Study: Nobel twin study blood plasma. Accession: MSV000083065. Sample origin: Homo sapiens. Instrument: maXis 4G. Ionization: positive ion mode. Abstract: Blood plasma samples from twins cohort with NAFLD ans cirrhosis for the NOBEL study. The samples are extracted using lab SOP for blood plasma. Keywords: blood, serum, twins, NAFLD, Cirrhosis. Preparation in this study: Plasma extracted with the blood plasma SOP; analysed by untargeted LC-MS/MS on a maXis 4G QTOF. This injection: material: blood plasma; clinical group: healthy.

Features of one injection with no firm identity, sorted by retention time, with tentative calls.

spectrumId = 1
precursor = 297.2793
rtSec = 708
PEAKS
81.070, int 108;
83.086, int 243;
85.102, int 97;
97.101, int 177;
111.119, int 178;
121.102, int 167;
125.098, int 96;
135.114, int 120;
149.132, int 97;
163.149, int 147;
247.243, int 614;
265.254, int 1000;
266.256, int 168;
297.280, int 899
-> The ion is C19H37O2+. A better scan would help confirm this.

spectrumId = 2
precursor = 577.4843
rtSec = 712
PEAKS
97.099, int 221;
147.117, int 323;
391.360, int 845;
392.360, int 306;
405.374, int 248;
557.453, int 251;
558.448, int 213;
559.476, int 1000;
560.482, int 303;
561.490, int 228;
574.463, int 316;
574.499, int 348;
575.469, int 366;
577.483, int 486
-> The ion is C36H65O5+. A better scan would help confirm this.

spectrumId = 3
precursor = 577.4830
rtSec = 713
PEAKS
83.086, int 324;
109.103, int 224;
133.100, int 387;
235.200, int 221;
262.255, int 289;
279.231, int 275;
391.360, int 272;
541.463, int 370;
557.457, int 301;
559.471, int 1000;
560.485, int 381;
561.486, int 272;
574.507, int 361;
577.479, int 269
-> Best ion formula, uncertain: C36H65O5+.

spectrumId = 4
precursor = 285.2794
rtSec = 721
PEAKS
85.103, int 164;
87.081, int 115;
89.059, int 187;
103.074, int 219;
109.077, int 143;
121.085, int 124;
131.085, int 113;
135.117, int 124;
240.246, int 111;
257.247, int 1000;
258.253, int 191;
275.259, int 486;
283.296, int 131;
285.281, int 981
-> Precursor loses C2H4 to 257.247. Fragments with one fitting formula: 89.059 C4H9O2+. Possible markers: 89.059 (polyethylene glycol unit).

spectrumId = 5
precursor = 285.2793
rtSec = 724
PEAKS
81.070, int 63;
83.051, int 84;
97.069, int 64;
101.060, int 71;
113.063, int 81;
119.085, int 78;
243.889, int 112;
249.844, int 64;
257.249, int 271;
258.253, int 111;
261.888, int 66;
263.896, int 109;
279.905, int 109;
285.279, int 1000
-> Best ion formula, uncertain: C18H37O2+.

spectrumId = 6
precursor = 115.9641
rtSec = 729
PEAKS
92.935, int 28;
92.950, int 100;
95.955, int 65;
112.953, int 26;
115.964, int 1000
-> Likely inorganic or metal-containing ion.

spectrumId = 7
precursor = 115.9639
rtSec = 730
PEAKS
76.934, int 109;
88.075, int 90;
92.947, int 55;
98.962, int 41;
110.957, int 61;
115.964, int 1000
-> Likely inorganic or metal-containing ion.

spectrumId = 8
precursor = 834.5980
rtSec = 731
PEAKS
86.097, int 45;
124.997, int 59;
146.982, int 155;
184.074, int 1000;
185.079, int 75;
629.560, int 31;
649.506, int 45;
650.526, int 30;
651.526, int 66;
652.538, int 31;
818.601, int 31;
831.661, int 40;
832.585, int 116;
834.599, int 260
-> Likely the lipid PC 40:6 (C48H84NO8P, [M+H]+). A better scan would help confirm this.
Peak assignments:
- 86.097 = C5H12N+
- 184.074 = C5H15NO4P+
- 834.599 = C48H85NO8P+ (precursor)

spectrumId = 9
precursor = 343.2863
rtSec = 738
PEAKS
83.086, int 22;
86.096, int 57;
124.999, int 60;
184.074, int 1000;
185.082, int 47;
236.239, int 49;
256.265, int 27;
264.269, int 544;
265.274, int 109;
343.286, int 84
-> Fragments with one fitting formula: 86.096 C5H12N+. Tentative formulas, best first: C21H35N4+ (score 0.35, explains 58%).

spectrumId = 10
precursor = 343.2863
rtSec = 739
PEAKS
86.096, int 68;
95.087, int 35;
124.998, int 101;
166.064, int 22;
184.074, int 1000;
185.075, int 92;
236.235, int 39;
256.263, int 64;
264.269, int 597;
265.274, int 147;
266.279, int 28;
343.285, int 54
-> Fragments with one fitting formula: 86.096 C5H12N+. Tentative formulas, best first: C21H35N4+ (score 0.13, explains 44%).

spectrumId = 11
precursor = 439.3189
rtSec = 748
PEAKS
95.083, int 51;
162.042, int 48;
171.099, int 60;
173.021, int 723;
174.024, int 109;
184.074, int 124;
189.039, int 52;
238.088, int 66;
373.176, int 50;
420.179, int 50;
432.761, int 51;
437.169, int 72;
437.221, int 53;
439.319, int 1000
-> Best ion formula, uncertain: C27H44NaO3+.
Peak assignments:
- 171.099 = C7H16NaO3+
- 173.021 = C8H6NaO3+
- 439.319 = C27H44NaO3+ (precursor)
Chance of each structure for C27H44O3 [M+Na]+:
- 0.34 Calcitriol, C=C1C(=CC=C2CCCC3(C)C2CCC3C(C)CCCC(C)(C)O)CC(O)CC1O
- 0.14 Secalciferol, C=C1CCC(O)CC1=CC=C1CCCC2(C)C1CCC2C(C)CCC(O)C(C)(C)O
- 0.04 Tacalcitol, C=C1C(=CC=C2CCCC3(C)C2CCC3C(C)CCC(O)C(C)C)CC(O)CC1O
- 0.48 something else

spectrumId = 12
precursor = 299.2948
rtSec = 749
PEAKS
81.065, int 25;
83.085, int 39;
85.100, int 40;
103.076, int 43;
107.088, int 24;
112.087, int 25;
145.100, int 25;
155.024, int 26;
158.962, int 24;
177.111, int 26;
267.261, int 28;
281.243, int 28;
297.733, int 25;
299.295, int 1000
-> The ion is C19H39O2+.

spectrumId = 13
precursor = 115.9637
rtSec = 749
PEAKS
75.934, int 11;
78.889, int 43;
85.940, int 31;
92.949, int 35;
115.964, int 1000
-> Likely inorganic or metal-containing ion.

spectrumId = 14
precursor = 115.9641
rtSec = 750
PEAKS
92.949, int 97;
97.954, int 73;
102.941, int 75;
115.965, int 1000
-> Likely inorganic or metal-containing ion. A better scan would help confirm this.

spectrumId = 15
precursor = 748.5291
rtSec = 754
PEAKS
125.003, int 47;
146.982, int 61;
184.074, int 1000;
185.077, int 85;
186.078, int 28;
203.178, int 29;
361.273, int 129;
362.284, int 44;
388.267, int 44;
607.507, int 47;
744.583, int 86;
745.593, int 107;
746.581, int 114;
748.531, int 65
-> Likely formula C43H74NO7P ([M+H]+, ion C43H75NO7P+). Likely class: Glycerophospholipids.
Peak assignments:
- 184.074 = C5H15NO4P+
- 361.273 = C23H37O3+
- 362.284 = C26H36N+
- 748.531 = C43H75NO7P+ (precursor)
